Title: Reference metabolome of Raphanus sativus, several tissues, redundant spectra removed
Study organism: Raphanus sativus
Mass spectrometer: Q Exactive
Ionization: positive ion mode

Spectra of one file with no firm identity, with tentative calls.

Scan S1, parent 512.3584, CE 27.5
57.071/35 = C4H9+; 70.066/31; 79.055/32 = C6H7+; 81.071/26 = C6H9+; 88.076/41; 89.060/26; 93.071/30 = C7H9+; 102.092/28; 256.263/90 = C16H34NO+; 283.263/100 = C18H35O2+
-> Ion formula probably C28H50NO7+. Confidence 0.88.

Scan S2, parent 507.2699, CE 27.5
57.071/19 = C4H9+; 67.055/6 = C5H7+; 71.086/13 = C5H11+; 81.071/8 = C6H9+; 83.086/5 = C6H11+; 85.102/6 = C6H13+; 95.086/9 = C7H11+; 195.003/100 = C3H9NaO6P+; 313.274/26 = C19H37O3+; 507.267/12 = C22H45NaO9P+ (precursor)
-> Likely the lipid LPG 16:0 (C22H45O9P, [M+Na]+). Confidence 0.86.

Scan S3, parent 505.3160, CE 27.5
55.055/3; 67.055/5 = C5H7+; 81.071/3; 89.039/5 = C7H5+; 109.102/3; 117.034/17 = C8H5O+; 130.065/3; 145.028/41 = C9H5O2+; 149.060/6 = C9H9O2+; 177.055/100 = C10H9O3+
-> Ion formula probably C29H45O7+. Confidence 0.54.
Ranked candidates: COc1cc(C=CC(=O)OCCCCCCCCCCCCCCC2C(=O)OC(C)C2O)ccc1O as [M+H]+ (in silico): 6%; COc1cc(C=CC(=O)OCCCCCCCCCCCCCCCC(=O)OC(CO)CO)ccc1O as [M+H-H2O]+: 6%; other: 88%

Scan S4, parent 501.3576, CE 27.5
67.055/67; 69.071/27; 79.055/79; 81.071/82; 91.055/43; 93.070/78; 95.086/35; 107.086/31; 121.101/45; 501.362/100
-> Small ions: 121.101 C9H13+, 107.086 C8H11+, 95.086 C7H11+, 93.070 C7H9+, 91.055 C7H7+. Possible markers: 91.055 (benzyl or tropylium).

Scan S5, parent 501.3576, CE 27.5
67.055/34 = C5H7+; 79.055/36 = C6H7+; 81.071/34 = C6H9+; 91.055/24 = C7H7+; 93.071/44 = C7H9+; 95.086/21 = C7H11+; 105.070/21 = C8H9+; 121.101/18 = C9H13+; 131.086/20 = C10H11+; 501.358/100 = C31H49O5+ (precursor)
-> Ion formula probably C31H49O5+.

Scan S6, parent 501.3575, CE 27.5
67.055/81 = C5H7+; 79.055/99 = C6H7+; 81.071/79 = C6H9+; 91.055/52 = C7H7+; 93.070/93 = C7H9+; 95.086/33 = C7H11+; 105.070/30 = C8H9+; 107.086/31 = C8H11+; 121.101/53 = C9H13+; 501.358/100 = C31H49O5+ (precursor)
-> Ion formula probably C31H49O5+.

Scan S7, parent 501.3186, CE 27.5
67.055/7 = C5H7+; 79.055/6 = C6H7+; 81.071/8 = C6H9+; 91.055/3 = C7H7+; 93.070/6 = C7H9+; 95.086/3 = C7H11+; 107.086/3 = C8H11+; 121.101/4 = C9H13+; 167.068/7 = C7H12NaO3+; 501.317/100 = C28H46NaO6+ (precursor)
-> Ion formula probably C28H46NaO6+. Confidence 0.66.

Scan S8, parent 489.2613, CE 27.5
67.055/54 = C5H7+; 79.055/36 = C6H7+; 81.071/62 = C6H9+; 93.070/48 = C7H9+; 95.086/45 = C7H11+; 98.985/80 = H4O4P+; 107.086/33 = C8H11+; 155.010/74 = C3H8O5P+; 261.221/41 = C18H29O+; 335.258/100 = C21H35O3+
-> Ion formula probably C24H42O8P+. Confidence 0.52.

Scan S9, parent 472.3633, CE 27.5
81.071/22 = C6H9+; 93.071/15 = C7H9+; 95.086/17 = C7H11+; 109.065/15 = C7H9O+; 119.086/14 = C9H11+; 165.128/35 = C11H17O+; 317.247/62; 335.258/29; 391.284/25; 409.295/100 = C24H41O5+
-> Ion formula probably C26H50NO6+. Confidence 0.63.

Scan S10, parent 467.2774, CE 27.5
57.071/32 = C4H9+; 67.055/10 = C5H7+; 71.086/22 = C5H11+; 81.071/11 = C6H9+; 85.102/13 = C6H13+; 95.086/13 = C7H11+; 98.985/45 = H4O4P+; 155.010/47 = C3H8O5P+; 313.274/100 = C19H37O3+; 449.265/13
-> Ion formula probably C22H44O8P+. Likely class: Glycerophospholipids. Confidence 0.68.

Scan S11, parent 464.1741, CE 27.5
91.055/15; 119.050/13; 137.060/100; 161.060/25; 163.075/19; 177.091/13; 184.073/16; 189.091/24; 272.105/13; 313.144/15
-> Candidate ion formulas, none certain: C23H30NO7S+ (100% of fragment height). The first would be C23H29NO7S as [M+H]+. If C23H30NO7S+: main product ions: 313.144 C19H21O4+, 189.091 C12H13O2+, 177.091 C11H13O2+, 163.075 C10H11O2+, 161.060 C10H9O2+, 137.060 C8H9O2+, 119.050 C8H7O+, 91.055 C7H7+.

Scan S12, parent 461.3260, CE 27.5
67.055/26 = C5H7+; 79.055/37 = C6H7+; 81.071/100 = C6H9+; 91.055/18 = C7H7+; 93.070/28 = C7H9+; 95.086/21 = C7H11+; 105.070/22 = C8H9+; 119.086/18 = C9H11+; 369.279/24 = C25H37O2+; 461.326/67 = C28H45O5+ (precursor)
-> Ion formula probably C28H45O5+.

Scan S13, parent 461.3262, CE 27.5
67.055/100 = C5H7+; 79.055/45 = C6H7+; 81.071/36 = C6H9+; 91.055/33 = C7H7+; 93.070/41 = C7H9+; 105.070/21 = C8H9+; 109.102/59 = C8H13+; 119.086/24 = C9H11+; 121.101/28 = C9H13+; 461.326/80 = C28H45O5+ (precursor)
-> Ion formula probably C28H45O5+.

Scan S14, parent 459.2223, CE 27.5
95.086/38 = C7H11+; 99.081/69 = C6H11O+; 107.086/39 = C8H11+; 109.102/92 = C8H13+; 119.086/35 = C9H11+; 135.117/96 = C10H15+; 175.148/39 = C13H19+; 184.043/36; 193.159/73 = C13H21O+; 211.169/100 = C13H23O2+
-> Tentatively CC1=CC(=O)CC(C)(C)C1CCC(C)OC1OC(COC(=O)CC(=O)O)C(O)C(O)C1O or a related isomer (C22H34O10, [M+H]+). Confidence 0.65.
Ranked candidates for C22H34O10 [M+H]+: CC1=CC(=O)CC(C)(C)C1CCC(C)OC1OC(COC(=O)CC(=O)O)C(O)C(O)C1O: 65%; other: 35%

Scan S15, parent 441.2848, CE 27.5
67.055/100 = C5H7+; 79.055/75 = C6H7+; 81.071/99 = C6H9+; 91.055/88 = C7H7+; 93.070/81 = C7H9+; 95.086/51 = C7H11+; 105.070/43 = C8H9+; 131.086/46 = C10H11+; 133.101/46 = C10H13+; 275.201/75 = C18H27O2+
-> Ion C24H41O7+, likely [M+H]+ of C24H40O7; structure open. Confidence 0.72.

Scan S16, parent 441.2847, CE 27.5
67.055/97 = C5H7+; 79.055/70 = C6H7+; 81.071/100 = C6H9+; 91.055/93 = C7H7+; 93.070/94 = C7H9+; 95.086/57 = C7H11+; 105.070/44 = C8H9+; 121.101/41 = C9H13+; 131.086/41 = C10H11+; 275.201/83 = C18H27O2+
-> Ion C24H41O7+, likely [M+H]+ of C24H40O7; structure open. Confidence 0.72.

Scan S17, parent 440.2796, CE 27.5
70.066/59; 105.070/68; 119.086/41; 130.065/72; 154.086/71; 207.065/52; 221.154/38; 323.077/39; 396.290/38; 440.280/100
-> Mass differences fit CO2 to 396.290. Candidate ion formulas, none certain: C27H38NO4+ (77% of fragment height). The first would be C27H37NO4 as [M+H]+. If C27H38NO4+: fragments: 396.290 C26H38NO2+, 221.154 C14H21O2+, 207.065 C11H11O4+, 154.086 C8H12NO2+, 130.065 C9H8N+, 119.086 C9H11+, 105.070 C8H9+, 70.066 C4H8N+. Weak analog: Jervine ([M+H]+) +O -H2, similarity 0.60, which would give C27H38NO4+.

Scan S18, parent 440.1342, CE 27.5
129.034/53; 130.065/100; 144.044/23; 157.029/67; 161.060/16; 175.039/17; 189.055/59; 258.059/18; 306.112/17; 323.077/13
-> Small ions: 144.044 C9H6NO+, 130.065 C9H8N+. Possible markers: 130.065 (indole methylene). Candidate ion formulas, none certain: C15H26N3O10S+ (93% of fragment height).

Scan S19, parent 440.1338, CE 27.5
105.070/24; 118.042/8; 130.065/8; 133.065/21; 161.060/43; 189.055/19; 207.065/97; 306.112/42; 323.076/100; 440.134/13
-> Candidate ion formulas, none certain: C23H22NO8+ (85% of fragment height); C15H26N3O10S+ (93% of fragment height). If C23H22NO8+: assigned ions: 323.076 C15H15O8+, 306.112 C19H16NO3+, 207.065 C11H11O4+, 189.055 C11H9O3+, 161.060 C10H9O2+, 133.065 C9H9O+, 130.065 C9H8N+, 105.070 C8H9+.

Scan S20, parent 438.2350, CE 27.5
81.034/9 = C5H5O+; 83.086/2; 95.050/2; 136.062/100 = C5H6N5+; 193.122/6 = C12H17O2+; 267.160/2; 420.225/4 = C20H30N5O5+; 438.239/2 = C20H32N5O6+ (precursor)
-> Ion C20H32N5O6+, likely [M+H]+ of C20H31N5O6; structure open. Confidence 0.83.

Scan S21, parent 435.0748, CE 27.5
212.030/2; 213.038/2 = C7H10NaO6+; 225.037/2 = C8H10NaO6+; 229.032/19 = C7H10NaO7+; 229.054/1; 232.923/2; 285.058/3; 375.053/17 = C12H16NaO12+; 417.066/3 = C14H18NaO13+; 435.075/100 = C14H20NaO14+ (precursor)
-> Ion formula probably C14H20NaO14+. Confidence 0.83.

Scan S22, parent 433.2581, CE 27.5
67.055/52 = C5H7+; 79.055/52 = C6H7+; 91.055/83 = C7H7+; 105.070/50 = C8H9+; 117.070/54 = C9H9+; 119.086/42 = C9H11+; 129.070/56 = C10H9+; 131.086/58 = C10H11+; 287.055/100; 415.247/64
-> Ion formula C25H37O6+; adduct and structure open. Confidence 1.00.

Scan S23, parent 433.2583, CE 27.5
79.055/69 = C6H7+; 81.071/80 = C6H9+; 91.055/89 = C7H7+; 105.070/66 = C8H9+; 129.070/76 = C10H9+; 131.086/70 = C10H11+; 287.055/100; 323.201/71 = C22H27O2+; 415.248/65 = C25H35O5+; 433.258/80 = C25H37O6+ (precursor)
-> Ion formula C25H37O6+; adduct and structure open. Confidence 1.00.

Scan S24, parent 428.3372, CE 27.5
60.045/84 = C2H6NO+; 67.055/15 = C5H7+; 82.066/19 = C5H8N+; 93.071/22 = C7H9+; 94.066/20 = C6H8N+; 138.091/58 = C8H12NO+; 156.102/39 = C8H14NO2+; 174.113/15 = C8H16NO3+; 410.326/40 = C24H44NO4+; 428.337/100 = C24H46NO5+ (precursor)
-> Ion formula probably C24H46NO5+. Confidence 0.59.

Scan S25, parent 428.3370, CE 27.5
60.045/83 = C2H6NO+; 67.055/16 = C5H7+; 82.066/15 = C5H8N+; 93.071/19 = C7H9+; 94.066/22 = C6H8N+; 95.050/16 = C6H7O+; 138.091/54 = C8H12NO+; 156.102/33 = C8H14NO2+; 410.328/34 = C24H44NO4+; 428.336/100 = C24H46NO5+ (precursor)
-> Ion formula probably C24H46NO5+. Confidence 0.59.

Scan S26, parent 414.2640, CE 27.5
70.066/46 = C4H8N+; 100.076/12 = C5H10NO+; 105.070/19 = C8H9+; 119.086/20 = C9H11+; 128.071/17 = C6H10NO2+; 145.101/20 = C11H13+; 157.101/15 = C12H13+; 168.102/39 = C9H14NO2+; 221.154/19 = C14H21O2+; 414.264/100 = C25H36NO4+ (precursor)
-> Ion C25H36NO4+, likely [M+H]+ of C25H35NO4; structure open. Confidence 0.75.

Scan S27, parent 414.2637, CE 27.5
70.066/46 = C4H8N+; 100.076/12 = C5H10NO+; 105.070/17 = C8H9+; 119.086/18 = C9H11+; 128.071/19 = C6H10NO2+; 145.101/17 = C11H13+; 157.101/14 = C12H13+; 168.102/37 = C9H14NO2+; 221.153/18 = C14H21O2+; 414.264/100 = C25H36NO4+ (precursor)
-> Ion C25H36NO4+, likely [M+H]+ of C25H35NO4; structure open. Confidence 0.75.

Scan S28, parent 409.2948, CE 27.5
71.086/59 = C5H11+; 81.071/31 = C6H9+; 95.086/22 = C7H11+; 99.081/42 = C6H11O+; 109.065/26 = C7H9O+; 165.128/46 = C11H17O+; 289.252/28 = C20H33O+; 317.248/33 = C21H33O2+; 335.258/100 = C21H35O3+; 409.295/49 = C24H41O5+ (precursor)
-> Ion C24H41O5+, likely [M+H]+ of C24H40O5; structure open. Confidence 0.77.

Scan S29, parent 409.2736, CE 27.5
93.070/37 = C7H9+; 95.050/49 = C6H7O+; 105.070/100 = C8H9+; 119.086/57 = C9H11+; 145.101/33 = C11H13+; 147.117/38 = C11H15+; 165.091/32 = C10H13O2+; 175.112/30 = C12H15O+; 221.154/60 = C14H21O2+; 409.274/34 = C27H37O3+ (precursor)
-> Ion C27H37O3+, likely [M+H]+ of C27H36O3; structure open. Confidence 0.81.
Ranked candidates for C27H36O3 [M+H]+: Apo-10'-violaxanthal, CC(C=CC=O)=CC=CC=C(C)C=CC=C(C)C=CC12OC1(C)CC(O)CC2(C)C: 23%; CC(C=CC=O)=CC=CC=C(C)C=CC=C(C)C1C=C2C(C)(C)CC(O)CC2(C)O1 (in silico): 5%; CC(=O)CCCC(C)(C)C(=O)C=CC(C)=CC=CC(C)=CC=CC=C(C)C=CC=O: 3%; other: 69%

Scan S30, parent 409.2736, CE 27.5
91.055/41 = C7H7+; 93.070/39 = C7H9+; 95.050/50 = C6H7O+; 105.070/100 = C8H9+; 119.086/66 = C9H11+; 145.101/37 = C11H13+; 147.117/45 = C11H15+; 165.091/30 = C10H13O2+; 221.153/59 = C14H21O2+; 409.273/37 = C27H37O3+ (precursor)
-> Ion C27H37O3+, likely [M+H]+ of C27H36O3; structure open. Confidence 0.81.
Ranked candidates for C27H36O3 [M+H]+: Apo-10'-violaxanthal, CC(C=CC=O)=CC=CC=C(C)C=CC=C(C)C=CC12OC1(C)CC(O)CC2(C)C: 23%; CC(C=CC=O)=CC=CC=C(C)C=CC=C(C)C1C=C2C(C)(C)CC(O)CC2(C)O1 (in silico): 5%; CC(=O)CCCC(C)(C)C(=O)C=CC(C)=CC=CC(C)=CC=CC=C(C)C=CC=O: 3%; other: 69%

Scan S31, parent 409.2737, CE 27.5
91.055/45 = C7H7+; 93.070/47 = C7H9+; 95.050/50 = C6H7O+; 105.070/100 = C8H9+; 119.086/62 = C9H11+; 145.101/36 = C11H13+; 147.117/39 = C11H15+; 165.091/32 = C10H13O2+; 221.153/67 = C14H21O2+; 409.273/48 = C27H37O3+ (precursor)
-> Ion C27H37O3+, likely [M+H]+ of C27H36O3; structure open. Confidence 0.80.
Ranked candidates for C27H36O3 [M+H]+: Apo-10'-violaxanthal, CC(C=CC=O)=CC=CC=C(C)C=CC=C(C)C=CC12OC1(C)CC(O)CC2(C)C: 23%; CC(C=CC=O)=CC=CC=C(C)C=CC=C(C)C1C=C2C(C)(C)CC(O)CC2(C)O1 (in silico): 5%; CC(=O)CCCC(C)(C)C(=O)C=CC(C)=CC=CC(C)=CC=CC=C(C)C=CC=O: 3%; other: 69%

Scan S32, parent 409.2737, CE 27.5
81.071/31 = C6H9+; 91.055/34 = C7H7+; 93.070/48 = C7H9+; 95.050/56 = C6H7O+; 105.070/100 = C8H9+; 119.086/57 = C9H11+; 145.101/35 = C11H13+; 147.117/39 = C11H15+; 221.154/61 = C14H21O2+; 409.272/34 = C27H37O3+ (precursor)
-> Ion C27H37O3+, likely [M+H]+ of C27H36O3; structure open. Likely class: Prenol lipids. Confidence 0.81.
Ranked candidates for C27H36O3 [M+H]+: Apo-10'-violaxanthal, CC(C=CC=O)=CC=CC=C(C)C=CC=C(C)C=CC12OC1(C)CC(O)CC2(C)C: 23%; CC(C=CC=O)=CC=CC=C(C)C=CC=C(C)C1C=C2C(C)(C)CC(O)CC2(C)O1 (in silico): 5%; CC(=O)CCCC(C)(C)C(=O)C=CC(C)=CC=CC(C)=CC=CC=C(C)C=CC=O: 3%; other: 69%

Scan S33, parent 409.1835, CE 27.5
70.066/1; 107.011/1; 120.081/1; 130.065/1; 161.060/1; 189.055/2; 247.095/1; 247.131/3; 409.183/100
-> Mass differences fit C6H10O5 to 247.131. Small ions: 130.065 C9H8N+, 120.081 C8H10N+. Possible markers: 130.065 (indole methylene), 120.081 (phenylalanine immonium).

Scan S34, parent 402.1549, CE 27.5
130.065/100 = C9H8N+
-> Ion formula probably C21H24NO7+. Confidence 0.60.
